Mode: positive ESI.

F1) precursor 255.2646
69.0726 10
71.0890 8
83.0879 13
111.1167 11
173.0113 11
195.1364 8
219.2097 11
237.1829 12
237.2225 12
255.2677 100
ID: Unassigned. Elutes at 26.1 min.

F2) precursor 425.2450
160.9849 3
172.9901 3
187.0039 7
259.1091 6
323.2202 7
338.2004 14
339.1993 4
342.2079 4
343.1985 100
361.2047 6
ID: Ranked ion formulas (unconfirmed): C22H37N2O4S+, score 0.14. Elutes at 25.5 min.

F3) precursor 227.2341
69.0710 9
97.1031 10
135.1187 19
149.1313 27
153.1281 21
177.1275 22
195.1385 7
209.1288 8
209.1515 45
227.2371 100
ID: Best ion formula, uncertain: C15H31O+. A better scan would help confirm this. Elutes at 24.9 min.

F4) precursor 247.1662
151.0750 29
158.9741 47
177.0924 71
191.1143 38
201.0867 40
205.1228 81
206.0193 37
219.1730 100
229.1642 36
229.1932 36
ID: Ion formula C16H23O2+; adduct and structure open. A better scan would help confirm this. Elutes at 23.1 min.

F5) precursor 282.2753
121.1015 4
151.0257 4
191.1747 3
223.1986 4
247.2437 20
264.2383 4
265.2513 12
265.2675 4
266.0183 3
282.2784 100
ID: Best ion formula, uncertain: C18H36NO+. Elutes at 23.5 min.
Peak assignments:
- 121.1015 C9H13+
- 247.2437 C18H31+ loss of H2O + NH3
- 265.2513 C18H33O+ loss of NH3
- 282.2784 C18H36NO+ precursor

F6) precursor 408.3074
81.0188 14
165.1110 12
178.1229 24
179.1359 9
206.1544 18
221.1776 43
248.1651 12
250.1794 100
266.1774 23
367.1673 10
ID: Ranked ion formulas (unconfirmed): C24H42NO4+, score 0.72. If C24H42NO4+: fragment formulas: 266.1774 C15H24NO3+, 250.1794 C15H24NO2+, 248.1651 C15H22NO2+, 206.1544 C13H20NO+, 178.1229 C11H16NO+, 165.1110 C7H17O4+, 81.0188 CH5O4+. Elutes at 24.5 min.

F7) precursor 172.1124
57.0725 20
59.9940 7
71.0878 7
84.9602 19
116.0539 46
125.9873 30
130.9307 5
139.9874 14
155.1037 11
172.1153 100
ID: Ion C9H18NS+, likely [M+H]+ of C9H17NS; structure open. Elutes at 26.8 min.

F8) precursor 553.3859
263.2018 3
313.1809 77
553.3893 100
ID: Best ion formula, uncertain: C30H58NaO5S+. This ion alone may not settle the call. Elutes at 27.7 min.
Peak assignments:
- 313.1809 C15H30NaO3S+
- 553.3893 C30H58NaO5S+ precursor

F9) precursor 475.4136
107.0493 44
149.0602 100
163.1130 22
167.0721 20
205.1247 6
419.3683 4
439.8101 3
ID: [M+H]+ of C31H54O3; a weak lead is octadecyl 3-(3-tert-butyl-4-hydroxyphenyl)propanoate, CCCCCCCCCCCCCCCCCCOC(=O)CCc1ccc(O)c(C(C)(C)C)c1 or something close to it. Likely class: Fatty Acyls. Elutes at 29.4 min.
Peak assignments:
- 107.0493 C7H7O+
- 149.0602 C9H9O2+
- 163.1130 C11H15O+
- 167.0721 C9H11O3+
- 205.1247 C13H17O2+
Candidates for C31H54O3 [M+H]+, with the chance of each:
- 0.41 octadecyl 3-(3-tert-butyl-4-hydroxyphenyl)propanoate, CCCCCCCCCCCCCCCCCCOC(=O)CCc1ccc(O)c(C(C)(C)C)c1
- 0.04 tetradecyl 3-(3,5-ditert-butyl-4-hydroxyphenyl)propanoate, CCCCCCCCCCCCCCOC(=O)CCc1cc(C(C)(C)C)c(O)c(C(C)(C)C)c1
- 0.55 not listed

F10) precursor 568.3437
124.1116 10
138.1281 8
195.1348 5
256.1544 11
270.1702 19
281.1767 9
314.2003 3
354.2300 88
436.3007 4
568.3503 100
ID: Ranked ion formulas (unconfirmed): C30H50NO9+, score 0.34; C28H51NNaO9+, score 0.13. Elutes at 23.4 min.

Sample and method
Acquired on: TripleTOF 5600
Treatment: 1 M NaCl (optimal)
Material: culture medium
Run type: medium control
Method: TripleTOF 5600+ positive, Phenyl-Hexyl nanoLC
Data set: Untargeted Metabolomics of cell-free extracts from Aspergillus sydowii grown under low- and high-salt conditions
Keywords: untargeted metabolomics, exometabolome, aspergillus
